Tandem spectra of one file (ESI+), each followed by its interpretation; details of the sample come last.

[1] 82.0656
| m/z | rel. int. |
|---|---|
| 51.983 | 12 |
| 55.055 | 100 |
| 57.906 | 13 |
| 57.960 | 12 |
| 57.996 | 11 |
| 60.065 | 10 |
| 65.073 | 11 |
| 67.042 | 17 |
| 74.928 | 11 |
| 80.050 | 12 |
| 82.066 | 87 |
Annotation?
Mass differences fit HCN to 55.055. Low-mass fragments fit 80.050 C5H6N+. Retention time: 15.7 min. Energy setting: 35.

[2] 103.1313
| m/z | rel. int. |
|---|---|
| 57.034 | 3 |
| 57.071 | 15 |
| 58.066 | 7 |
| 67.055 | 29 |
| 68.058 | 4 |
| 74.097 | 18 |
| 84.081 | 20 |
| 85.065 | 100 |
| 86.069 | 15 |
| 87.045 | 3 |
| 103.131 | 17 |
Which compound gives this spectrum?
Tentative composition C6H16N+. What was isolated is the M+1 isotope of that ion. The spectrum may be mixed. Retention time: 15.8 min. Energy setting: 35.

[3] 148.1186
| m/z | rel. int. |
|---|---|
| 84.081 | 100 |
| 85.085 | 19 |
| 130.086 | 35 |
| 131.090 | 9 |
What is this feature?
Not annotated. Retention time: 15.7 min. Energy setting: 35.

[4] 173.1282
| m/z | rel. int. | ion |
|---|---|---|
| 50.060 | 10 |  |
| 50.073 | 9 |  |
| 70.035 | 11 |  |
| 70.066 | 16 | C4H8N+ |
| 72.982 | 9 |  |
| 84.081 | 100 | C5H10N+ loss of C3H7NO2 |
| 89.071 | 10 | C3H9N2O+ loss of C5H8O |
| 96.859 | 9 |  |
| 112.112 | 17 | C7H14N+ loss of CH3NO2 |
| 128.071 | 32 | C6H10NO2+ loss of C2H7N |
| 130.086 | 39 | C6H12NO2+ loss of C2H5N |
| 145.098 | 11 | C6H13N2O2+ loss of C2H4 |
Identity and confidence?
Likely formula C8H16N2O2 ([M+H]+, ion C8H17N2O2+). (p = 0.86). Retention time: 15.8 min. Energy setting: 35.

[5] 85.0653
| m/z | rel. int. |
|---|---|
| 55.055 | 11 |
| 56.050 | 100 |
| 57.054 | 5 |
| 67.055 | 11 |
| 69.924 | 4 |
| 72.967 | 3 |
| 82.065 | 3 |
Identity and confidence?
Low-mass fragments fit 67.055 C5H7+. The spectrum may be mixed. Retention time: 15.7 min. Energy setting: 35.

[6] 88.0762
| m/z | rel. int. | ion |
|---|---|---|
| 70.066 | 6 | C4H8N+ loss of H2O |
| 72.045 | 2 | C3H6NO+ loss of CH4 |
| 72.081 | 1 |  |
| 82.880 | 1 |  |
| 88.076 | 100 | precursor |
Which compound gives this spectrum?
Likely formula C4H9NO ([M+H]+, ion C4H10NO+). (p = 0.83). Retention time: 15.7 min. Energy setting: 35.

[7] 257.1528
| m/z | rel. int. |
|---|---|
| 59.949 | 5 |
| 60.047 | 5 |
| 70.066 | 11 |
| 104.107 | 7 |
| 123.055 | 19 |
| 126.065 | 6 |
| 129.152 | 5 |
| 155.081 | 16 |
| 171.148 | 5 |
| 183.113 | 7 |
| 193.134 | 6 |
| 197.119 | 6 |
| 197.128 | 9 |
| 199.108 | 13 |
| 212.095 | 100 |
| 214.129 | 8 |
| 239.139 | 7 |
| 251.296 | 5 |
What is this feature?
Mass differences fit C2H7N to 212.095. Low-mass fragments fit 104.107 C5H14NO+, 70.066 C4H8N+. Retention time: 15.8 min. Energy setting: 35.

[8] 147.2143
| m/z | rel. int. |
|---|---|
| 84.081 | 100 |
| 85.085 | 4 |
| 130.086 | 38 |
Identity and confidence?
No confident match or formula. The spectrum may be mixed. Retention time: 15.7 min. Energy setting: 35.

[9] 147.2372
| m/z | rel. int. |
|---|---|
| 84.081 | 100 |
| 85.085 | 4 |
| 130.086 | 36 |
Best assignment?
Unknown. The spectrum may be mixed. Retention time: 15.7 min. Energy setting: 35.

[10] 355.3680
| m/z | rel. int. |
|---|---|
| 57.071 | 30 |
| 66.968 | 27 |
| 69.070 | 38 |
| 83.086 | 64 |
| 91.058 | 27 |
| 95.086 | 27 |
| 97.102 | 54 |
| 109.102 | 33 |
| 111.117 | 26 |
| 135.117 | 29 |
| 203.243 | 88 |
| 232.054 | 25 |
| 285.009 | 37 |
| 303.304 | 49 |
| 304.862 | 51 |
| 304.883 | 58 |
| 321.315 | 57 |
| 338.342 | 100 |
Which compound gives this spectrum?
Tentative composition C22H47N2O+. Some main peaks are unassigned, so the spectrum may be mixed. Retention time: 15.8 min. Energy setting: 35.

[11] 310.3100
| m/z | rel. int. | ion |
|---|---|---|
| 57.071 | 51 | C4H9+ |
| 69.071 | 58 | C5H9+ |
| 81.071 | 51 | C6H9+ |
| 83.086 | 57 | C6H11+ |
| 84.081 | 35 | C5H10N+ |
| 95.086 | 27 | C7H11+ |
| 97.102 | 53 | C7H13+ |
| 100.076 | 33 | C5H10NO+ |
| 109.101 | 33 | C8H13+ |
| 114.091 | 34 | C6H12NO+ |
| 121.101 | 36 | C9H13+ |
| 135.117 | 40 | C10H15+ |
| 164.930 | 56 |  |
| 212.095 | 86 |  |
| 226.127 | 43 |  |
| 275.274 | 34 | C20H35+ loss of H2O + NH3 |
| 293.283 | 29 |  |
| 310.310 | 100 | precursor |
Identity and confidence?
Tentative composition C20H40NO+. (p = 0.81). Retention time: 15.7 min. Energy setting: 35.

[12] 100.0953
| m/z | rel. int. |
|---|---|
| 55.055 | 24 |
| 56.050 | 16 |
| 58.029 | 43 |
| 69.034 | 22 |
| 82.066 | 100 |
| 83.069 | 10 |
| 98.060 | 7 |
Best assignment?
Tentative composition C5H11N2+. What was isolated is the M+1 isotope of that ion. (p = 0.52) The spectrum may be mixed. Retention time: 15.7 min. Energy setting: 35.

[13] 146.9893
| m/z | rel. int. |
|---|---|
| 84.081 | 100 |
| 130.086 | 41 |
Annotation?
Not annotated. The spectrum may be mixed. Retention time: 15.7 min. Energy setting: 35.

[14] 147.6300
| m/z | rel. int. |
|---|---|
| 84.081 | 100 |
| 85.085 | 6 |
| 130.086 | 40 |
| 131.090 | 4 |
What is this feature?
No annotation. The spectrum may be mixed. Retention time: 15.7 min. Energy setting: 35.

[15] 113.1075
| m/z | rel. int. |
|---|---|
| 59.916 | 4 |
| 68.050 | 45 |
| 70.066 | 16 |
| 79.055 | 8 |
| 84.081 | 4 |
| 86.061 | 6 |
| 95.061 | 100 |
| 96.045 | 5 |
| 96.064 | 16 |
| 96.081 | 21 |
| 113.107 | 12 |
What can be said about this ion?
Likely formula C6H12N2 ([M+H]+, ion C6H13N2+). Retention time: 15.8 min. Energy setting: 35.

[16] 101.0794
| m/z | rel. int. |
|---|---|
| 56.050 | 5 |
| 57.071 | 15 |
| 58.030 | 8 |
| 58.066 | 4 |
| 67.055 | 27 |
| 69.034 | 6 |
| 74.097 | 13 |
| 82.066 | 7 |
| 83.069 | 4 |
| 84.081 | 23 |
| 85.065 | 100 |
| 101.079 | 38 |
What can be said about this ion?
Unknown. Retention time: 15.8 min. Energy setting: 35.

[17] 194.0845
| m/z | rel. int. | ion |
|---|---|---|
| 58.066 | 2 |  |
| 70.066 | 2 |  |
| 71.074 | 5 |  |
| 72.081 | 52 | C4H10N+ |
| 84.081 | 2 |  |
| 123.011 | 28 | C3H7O3S+ loss of C4H9N |
| 135.044 | 10 |  |
| 141.021 | 2 |  |
| 147.080 | 3 |  |
| 163.039 | 3 |  |
| 194.085 | 100 | precursor |
What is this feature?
Tentatively 3-[2-hydroxypropyl(methyl)amino]propane-1-sulfonic acid, CC(O)CN(C)CCCS(=O)(=O)O or a related isomer (C7H17NO4S, [M+H-H2O]+). (p = 0.50). Retention time: 15.7 min. Energy setting: 35.
Candidates for C7H17NO4S [M+H-H2O]+, with the chance of each: 3-[2-hydroxypropyl(methyl)amino]propane-1-sulfonic acid, CC(O)CN(C)CCCS(=O)(=O)O (0.27) | C[N+](C)(CCO)CCCS(=O)(=O)[O-] (0.03) | none of these (0.70)

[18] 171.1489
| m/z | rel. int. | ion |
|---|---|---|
| 62.019 | 3 |  |
| 72.045 | 24 | C3H6NO+ loss of C6H13N |
| 83.086 | 5 | C6H11+ loss of C3H8N2O |
| 84.081 | 6 | C5H10N+ loss of C4H9NO |
| 89.071 | 36 | C3H9N2O+ loss of C6H10 |
| 125.107 | 100 | C7H13N2+ loss of C2H6O |
| 126.091 | 3 |  |
| 126.111 | 3 |  |
| 130.086 | 4 |  |
| 154.086 | 3 |  |
| 171.149 | 54 | precursor |
Annotation?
Tentative composition C9H19N2O+. Possibly formed in the source. (p = 0.66) The spectrum may be mixed. Retention time: 15.8 min. Energy setting: 35.

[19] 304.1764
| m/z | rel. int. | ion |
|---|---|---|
| 98.060 | 6 | C5H8NO+ |
| 113.060 | 4 | C6H9O2+ |
| 120.081 | 4 |  |
| 200.107 | 4 | C13H14NO+ |
| 213.123 | 3 |  |
| 217.133 | 29 | C13H17N2O+ loss of C2H5N3O |
| 244.145 | 5 | C14H18N3O+ loss of CH4N2O |
| 245.128 | 100 | C14H17N2O2+ loss of CH5N3 |
| 246.132 | 6 |  |
| 287.150 | 13 | C15H19N4O2+ loss of NH3 |
| 304.177 | 64 | precursor |
What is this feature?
Likely N=C(N)NCCCC1NC(=O)C(Cc2ccccc2)NC1=O or a close isomer (C15H21N5O2, [M+H]+). Likely class: Carboxylic acids and derivatives. (p = 0.75). Retention time: 15.7 min. Energy setting: 35.
Candidates for C15H21N5O2 [M+H]+, with the chance of each: N=C(N)NCCCC1NC(=O)C(Cc2ccccc2)NC1=O (0.75) | none of these (0.25)

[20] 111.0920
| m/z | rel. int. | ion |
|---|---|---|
| 70.066 | 11 | C4H8N+ loss of C2H3N |
| 83.061 | 11 | C4H7N2+ loss of C2H4 |
| 95.061 | 100 | C5H7N2+ loss of CH4 |
| 111.092 | 79 | precursor |
What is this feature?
The ion is C6H11N2+. This scan alone may not settle the call. (p = 0.98). Retention time: 15.8 min. Energy setting: 35.

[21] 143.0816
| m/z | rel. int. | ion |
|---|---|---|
| 80.050 | 46 | C5H6N+ loss of CH5NO2 |
| 97.077 | 35 | C5H9N2+ loss of CH2O2 |
| 98.061 | 21 | C5H8NO+ loss of CH3NO |
| 126.055 | 42 | C6H8NO2+ loss of NH3 |
| 143.082 | 100 | precursor |
What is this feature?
Likely formula C6H10N2O2 ([M+H]+, ion C6H11N2O2+). (p = 0.82). Retention time: 15.7 min. Energy setting: 35.
Candidates for C6H10N2O2 [M+H]+, with the chance of each: 5-iminopiperidine-2-carboxylic acid, N=C1CCC(C(=O)O)NC1 (0.05) | 2,6-diaminohex-4-ynoic acid, NCC#CCC(N)C(=O)O (0.05) | none of these (0.90)

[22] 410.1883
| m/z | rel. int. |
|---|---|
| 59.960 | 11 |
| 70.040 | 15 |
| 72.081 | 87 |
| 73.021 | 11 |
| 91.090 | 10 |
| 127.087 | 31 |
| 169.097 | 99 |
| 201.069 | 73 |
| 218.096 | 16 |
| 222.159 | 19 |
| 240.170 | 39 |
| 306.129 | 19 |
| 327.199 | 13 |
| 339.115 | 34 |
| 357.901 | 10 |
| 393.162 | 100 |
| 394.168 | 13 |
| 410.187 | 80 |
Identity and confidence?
Mass differences fit NH3 to 393.162. Low-mass fragments fit 169.097 C8H13N2O2+, 127.087 C6H11N2O+, 72.081 C4H10N+, 70.040 C2H4N3+. Retention time: 15.8 min. Energy setting: 35.

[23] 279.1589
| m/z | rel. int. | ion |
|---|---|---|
| 57.071 | 6 | C4H9+ |
| 149.023 | 100 | C8H5O3+ |
| 150.027 | 4 |  |
What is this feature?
Likely formula C16H22O4 ([M+H]+, ion C16H23O4+). Likely class: Benzene and substituted derivatives. (p = 1.00). Retention time: 15.7 min. Energy setting: 35.
Candidates for C16H22O4 [M+H]+, with the chance of each: Dibutyl phthalate, CCCCOC(=O)c1ccccc1C(=O)OCCCC (0.30) | Diisobutyl phthalate, CC(C)COC(=O)c1ccccc1C(=O)OCC(C)C (0.11) | none of these (0.59)

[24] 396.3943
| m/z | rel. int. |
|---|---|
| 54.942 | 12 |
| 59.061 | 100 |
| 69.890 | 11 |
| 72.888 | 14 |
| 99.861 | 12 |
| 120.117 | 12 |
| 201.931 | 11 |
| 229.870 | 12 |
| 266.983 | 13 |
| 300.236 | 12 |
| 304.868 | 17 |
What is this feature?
Tentative composition C24H50N3O+. Another ion of the same compound would help confirm this. Some main peaks are unassigned, so the spectrum may be mixed. Retention time: 15.7 min. Energy setting: 35.

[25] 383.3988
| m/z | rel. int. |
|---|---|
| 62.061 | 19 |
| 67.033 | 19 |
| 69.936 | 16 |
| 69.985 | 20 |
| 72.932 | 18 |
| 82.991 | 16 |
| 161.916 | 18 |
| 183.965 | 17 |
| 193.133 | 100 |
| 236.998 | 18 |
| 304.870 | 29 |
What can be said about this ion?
Candidate ion formulas, none certain: C24H51N2O+ 0.11. Retention time: 15.8 min. Energy setting: 35.

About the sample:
Sample origin: Bacteroides fragilis
Acquired on: Thermo Q-Exactive HF
Study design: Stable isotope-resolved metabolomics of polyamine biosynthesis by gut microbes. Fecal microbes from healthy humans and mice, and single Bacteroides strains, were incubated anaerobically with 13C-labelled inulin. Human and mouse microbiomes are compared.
Method: HILIC-HRMS
Strain: ATCC 25285
Material: microbial cells
Time: 24 h
Treatment: 13C-labelled inulin tracer
Project: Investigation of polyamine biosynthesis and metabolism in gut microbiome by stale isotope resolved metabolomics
